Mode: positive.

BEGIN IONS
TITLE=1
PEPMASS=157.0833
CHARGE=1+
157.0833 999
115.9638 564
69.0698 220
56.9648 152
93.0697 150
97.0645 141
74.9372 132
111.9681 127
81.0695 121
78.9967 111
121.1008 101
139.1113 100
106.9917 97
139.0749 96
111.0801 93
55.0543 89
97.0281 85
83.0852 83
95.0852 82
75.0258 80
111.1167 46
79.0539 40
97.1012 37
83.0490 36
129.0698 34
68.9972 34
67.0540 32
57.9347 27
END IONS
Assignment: The ion is C6H14NaO3+. This ion alone may not settle the call. RT = 482 s

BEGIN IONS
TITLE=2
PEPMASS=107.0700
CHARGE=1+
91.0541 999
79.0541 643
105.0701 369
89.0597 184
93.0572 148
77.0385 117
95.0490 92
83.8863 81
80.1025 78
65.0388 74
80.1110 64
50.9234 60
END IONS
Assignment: Neutral losses: H2O to 89.0597. The ion is C4H11O3+. Some main peaks are unassigned, so the spectrum may be mixed. RT = 476 s

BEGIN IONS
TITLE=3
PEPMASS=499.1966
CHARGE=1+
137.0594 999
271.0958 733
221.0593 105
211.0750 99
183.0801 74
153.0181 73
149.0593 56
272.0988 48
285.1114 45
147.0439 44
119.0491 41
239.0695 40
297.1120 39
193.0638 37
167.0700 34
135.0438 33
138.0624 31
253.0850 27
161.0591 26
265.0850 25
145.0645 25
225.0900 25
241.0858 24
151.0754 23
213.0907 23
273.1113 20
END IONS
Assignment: Tentative composition C27H31O9+. This ion alone may not settle the call. RT = 473 s

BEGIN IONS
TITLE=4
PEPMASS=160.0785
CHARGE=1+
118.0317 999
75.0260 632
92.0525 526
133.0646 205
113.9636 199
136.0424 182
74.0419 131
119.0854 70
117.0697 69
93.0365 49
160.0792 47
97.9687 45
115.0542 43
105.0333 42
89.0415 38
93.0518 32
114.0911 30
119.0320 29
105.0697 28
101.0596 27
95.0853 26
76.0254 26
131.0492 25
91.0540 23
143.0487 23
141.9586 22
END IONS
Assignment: Neutral losses: C3H6 to 118.0317. Assigned ions: 118.0317 C4H8NOS+, 92.0525 C3H10NS+, 75.0260 C3H7S+. Tentative composition C7H14NOS+. RT = 473 s

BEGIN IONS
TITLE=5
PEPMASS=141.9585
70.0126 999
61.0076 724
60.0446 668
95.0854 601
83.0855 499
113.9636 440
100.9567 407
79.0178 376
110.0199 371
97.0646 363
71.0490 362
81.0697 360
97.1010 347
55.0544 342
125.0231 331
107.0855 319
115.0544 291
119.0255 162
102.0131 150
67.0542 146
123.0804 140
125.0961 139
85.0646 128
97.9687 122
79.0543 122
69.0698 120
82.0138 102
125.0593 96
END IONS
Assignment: Likely iron adduct ion: FeC3H4NO2+. A better scan would help confirm this. RT = 481 s

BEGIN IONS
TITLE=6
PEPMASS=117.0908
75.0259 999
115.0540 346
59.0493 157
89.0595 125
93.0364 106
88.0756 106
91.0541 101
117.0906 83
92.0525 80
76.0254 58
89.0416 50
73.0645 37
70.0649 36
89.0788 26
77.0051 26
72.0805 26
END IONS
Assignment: Neutral losses: C2H4 to 89.0595. The ion is C6H13O2+. A better scan would help confirm this. RT = 479 s

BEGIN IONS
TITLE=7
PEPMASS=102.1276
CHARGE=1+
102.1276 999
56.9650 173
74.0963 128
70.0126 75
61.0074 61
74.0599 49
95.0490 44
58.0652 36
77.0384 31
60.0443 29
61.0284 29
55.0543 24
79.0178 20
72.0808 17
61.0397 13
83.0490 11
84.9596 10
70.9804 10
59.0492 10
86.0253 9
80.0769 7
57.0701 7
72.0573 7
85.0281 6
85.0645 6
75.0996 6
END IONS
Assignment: Neutral losses: C2H4 to 74.0963. Main product ions: 74.0963 C4H12N+, 72.0808 C4H10N+, 58.0652 C3H8N+, 55.0543 C4H7+. The ion is C6H16N+. RT = 481 s

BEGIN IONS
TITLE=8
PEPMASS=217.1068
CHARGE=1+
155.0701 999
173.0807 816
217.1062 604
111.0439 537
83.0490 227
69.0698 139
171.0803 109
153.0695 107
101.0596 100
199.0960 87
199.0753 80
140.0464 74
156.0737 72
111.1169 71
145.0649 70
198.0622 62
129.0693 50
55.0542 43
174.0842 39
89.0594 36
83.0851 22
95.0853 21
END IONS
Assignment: Main product ions: 173.0807 C8H13O4+, 155.0701 C8H11O3+, 111.0439 C6H7O2+, 101.0596 C5H9O2+, 83.0490 C5H7O+, 69.0698 C5H9+. Tentatively Lactone G (AA-DEG), O=C1CCCCC(=O)OCCOCCO1 (C10H16O5, [M+H]+). RT = 475 s.
Structure candidates for C10H16O5 [M+H]+, most likely first: Lactone G (AA-DEG), O=C1CCCCC(=O)OCCOCCO1, p=0.60; other, p=0.40

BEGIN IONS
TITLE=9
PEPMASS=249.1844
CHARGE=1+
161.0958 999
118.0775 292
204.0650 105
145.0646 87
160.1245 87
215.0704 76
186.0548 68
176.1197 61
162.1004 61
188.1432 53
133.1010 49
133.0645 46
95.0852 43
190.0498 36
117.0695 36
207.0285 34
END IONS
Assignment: Fragments: 161.0958 C11H13O+, 133.1010 C10H13+, 133.0645 C9H9O+, 95.0852 C7H11+. Likely formula C16H24O2 ([M+H]+, ion C16H25O2+). RT = 475 s

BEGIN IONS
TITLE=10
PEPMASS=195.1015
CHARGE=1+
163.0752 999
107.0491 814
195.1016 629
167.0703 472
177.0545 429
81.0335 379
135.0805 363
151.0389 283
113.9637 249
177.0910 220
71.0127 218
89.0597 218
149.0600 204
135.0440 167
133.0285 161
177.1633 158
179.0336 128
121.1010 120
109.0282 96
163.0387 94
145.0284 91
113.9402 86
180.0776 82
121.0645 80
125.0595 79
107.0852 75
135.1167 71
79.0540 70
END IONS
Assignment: Neutral losses: H2O to 177.0910, C2H4 to 167.0703, CH4O to 163.0752, C2H4O2 to 135.0805. Assigned ions: 167.0703 C9H11O3+, 163.0752 C10H11O2+, 151.0389 C8H7O3+, 135.0805 C9H11O+, 107.0491 C7H7O+, 81.0335 C5H5O+. Likely formula C11H14O3 ([M+H]+, ion C11H15O3+). RT = 473 s.
Structure candidates for C11H14O3 [M+H]+, most likely first: 2,6-Dimethoxy-4-(1-propenyl)phenol, CC=Cc1cc(OC)c(O)c(OC)c1, p=0.14; other, p=0.86

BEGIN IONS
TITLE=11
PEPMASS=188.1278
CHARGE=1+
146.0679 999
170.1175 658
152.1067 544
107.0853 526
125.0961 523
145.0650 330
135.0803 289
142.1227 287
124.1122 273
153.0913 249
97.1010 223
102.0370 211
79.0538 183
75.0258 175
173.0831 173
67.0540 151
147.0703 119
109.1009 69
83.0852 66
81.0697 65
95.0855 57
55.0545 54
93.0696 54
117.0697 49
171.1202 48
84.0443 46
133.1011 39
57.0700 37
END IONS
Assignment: Neutral losses: H2O to 170.1175, 2 H2O to 152.1067, CH2O2 to 142.1227, CH2O2 + H2O to 124.1122. Fragments: 170.1175 C9H16NO2+, 152.1067 C9H14NO+, 107.0853 C8H11+. Likely formula C9H17NO3 ([M+H]+, ion C9H18NO3+). RT = 474 s.
Structure candidates for C9H17NO3 [M+H]+, most likely first: 9-amino-9-oxononanoic acid, NC(=O)CCCCCCCC(=O)O, p=0.13; 8-amino-7-oxononanoic acid, CC(N)C(=O)CCCCCC(=O)O, p=0.10; 9-amino-8-oxononanoic acid, NCC(=O)CCCCCCC(=O)O, p=0.05; other, p=0.72

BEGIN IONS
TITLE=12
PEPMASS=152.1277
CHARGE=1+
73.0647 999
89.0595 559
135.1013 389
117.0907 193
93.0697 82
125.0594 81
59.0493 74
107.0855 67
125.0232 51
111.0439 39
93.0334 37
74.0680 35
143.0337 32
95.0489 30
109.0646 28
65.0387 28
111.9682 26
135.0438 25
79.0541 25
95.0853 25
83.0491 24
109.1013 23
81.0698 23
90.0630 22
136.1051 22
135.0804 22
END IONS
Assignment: Neutral losses: NH3 to 135.1013, H2O + NH3 to 117.0907. Fragment formulas: 135.1013 C6H15O3+, 117.0907 C6H13O2+, 89.0595 C4H9O2+, 73.0647 C4H9O+. Tentatively 2-(2-Ethoxyethoxy)ethanol, CCOCCOCCO (C6H14O3, [M+NH4]+). RT = 476 s.
Structure candidates for C6H14O3 [M+NH4]+, most likely first: 2-(2-Ethoxyethoxy)ethanol, CCOCCOCCO, p=0.54; other, p=0.46

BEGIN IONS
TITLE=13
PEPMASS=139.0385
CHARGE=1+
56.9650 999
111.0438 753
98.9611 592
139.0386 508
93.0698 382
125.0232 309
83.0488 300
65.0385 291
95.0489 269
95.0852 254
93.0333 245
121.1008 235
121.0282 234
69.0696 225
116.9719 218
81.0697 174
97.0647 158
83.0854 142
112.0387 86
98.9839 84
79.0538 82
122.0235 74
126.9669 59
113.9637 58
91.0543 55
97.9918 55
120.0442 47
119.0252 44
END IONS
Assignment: Neutral losses: CO to 111.0438, CO2 to 95.0489, CH2O2 to 93.0333, C2H2O3 to 65.0385. Fragment formulas: 125.0232 C6H5O3+, 111.0438 C6H7O2+, 83.0488 C5H7O+. The ion is C7H7O3+. RT = 482 s

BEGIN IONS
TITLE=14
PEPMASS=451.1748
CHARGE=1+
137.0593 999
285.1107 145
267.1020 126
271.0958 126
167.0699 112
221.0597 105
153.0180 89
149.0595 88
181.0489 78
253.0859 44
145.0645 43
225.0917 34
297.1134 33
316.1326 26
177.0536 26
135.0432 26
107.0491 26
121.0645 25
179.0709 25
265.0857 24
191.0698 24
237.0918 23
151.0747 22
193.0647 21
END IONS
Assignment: Peaks explained: 271.0958 C16H15O4+, 267.1020 C17H15O3+, 221.0597 C15H9O2+, 167.0699 C9H11O3+, 153.0180 C7H5O4+, 137.0593 C8H9O2+. Likely formula C26H26O7 ([M+H]+, ion C26H27O7+). RT = 478 s.
Structure candidates for C26H26O7 [M+H]+, most likely first: COc1cc(C2Oc3cc(OCCO)c4c(c3CC2O)CCc2cc(O)ccc2-4)ccc1O, p=0.39; other, p=0.61

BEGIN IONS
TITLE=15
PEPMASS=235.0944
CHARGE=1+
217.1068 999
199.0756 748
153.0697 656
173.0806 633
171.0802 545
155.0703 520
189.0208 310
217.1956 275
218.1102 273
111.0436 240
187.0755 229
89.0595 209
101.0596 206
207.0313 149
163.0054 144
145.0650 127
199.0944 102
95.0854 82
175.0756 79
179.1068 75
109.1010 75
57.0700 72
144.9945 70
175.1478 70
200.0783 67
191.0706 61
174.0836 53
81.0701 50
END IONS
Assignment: Tentative composition C11H16NaO4+. This ion alone may not settle the call. RT = 481 s

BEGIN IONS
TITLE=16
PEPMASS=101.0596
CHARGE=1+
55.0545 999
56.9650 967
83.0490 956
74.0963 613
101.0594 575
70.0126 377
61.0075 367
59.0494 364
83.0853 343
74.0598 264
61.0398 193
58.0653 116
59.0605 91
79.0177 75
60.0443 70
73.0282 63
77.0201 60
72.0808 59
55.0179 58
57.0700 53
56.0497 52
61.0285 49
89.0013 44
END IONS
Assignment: Neutral losses: H2O to 83.0490, C2H2O to 59.0494, CH2O2 to 55.0545. Peaks explained: 83.0490 C5H7O+, 55.0545 C4H7+. The ion is C5H9O2+. May be an in-source fragment. RT = 479 s

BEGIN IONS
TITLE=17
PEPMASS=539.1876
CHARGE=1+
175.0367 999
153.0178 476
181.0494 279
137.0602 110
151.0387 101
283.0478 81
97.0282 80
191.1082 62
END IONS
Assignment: Tentatively COc1cc(C(O)C(CO)Oc2ccc(C(O)C(CO)c3ccc(O)c(OC)c3)cc2OC)ccc1O or a related isomer (C27H32O10, [M+Na]+). This ion alone may not settle the call. RT = 483 s

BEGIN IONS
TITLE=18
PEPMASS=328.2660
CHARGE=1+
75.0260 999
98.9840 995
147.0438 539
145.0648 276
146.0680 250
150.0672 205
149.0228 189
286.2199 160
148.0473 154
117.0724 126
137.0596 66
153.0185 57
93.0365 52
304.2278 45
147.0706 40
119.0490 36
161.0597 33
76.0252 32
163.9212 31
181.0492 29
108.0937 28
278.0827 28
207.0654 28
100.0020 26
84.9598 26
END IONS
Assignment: Neutral losses: C3H6 to 286.2199. RT = 478 s

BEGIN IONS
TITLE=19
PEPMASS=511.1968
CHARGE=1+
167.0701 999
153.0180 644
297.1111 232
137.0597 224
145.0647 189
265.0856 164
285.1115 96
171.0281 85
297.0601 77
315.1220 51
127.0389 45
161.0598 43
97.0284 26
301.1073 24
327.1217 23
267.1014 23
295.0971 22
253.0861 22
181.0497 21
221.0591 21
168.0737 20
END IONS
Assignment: Peaks explained: 167.0701 C9H11O3+, 153.0180 C7H5O4+. Likely formula C28H30O9 ([M+H]+, ion C28H31O9+). RT = 472 s

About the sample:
Listed for the study as a whole: Aspergillaceae sp., Meruliaceae sp.
Acquired on: Q Exactive Plus
Study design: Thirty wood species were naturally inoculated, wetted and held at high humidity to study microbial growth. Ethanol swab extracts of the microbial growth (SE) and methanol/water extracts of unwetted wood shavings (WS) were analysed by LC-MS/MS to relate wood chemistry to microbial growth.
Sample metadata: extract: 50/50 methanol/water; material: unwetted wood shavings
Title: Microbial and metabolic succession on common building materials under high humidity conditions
Tags: metabolomics, built environment, wood
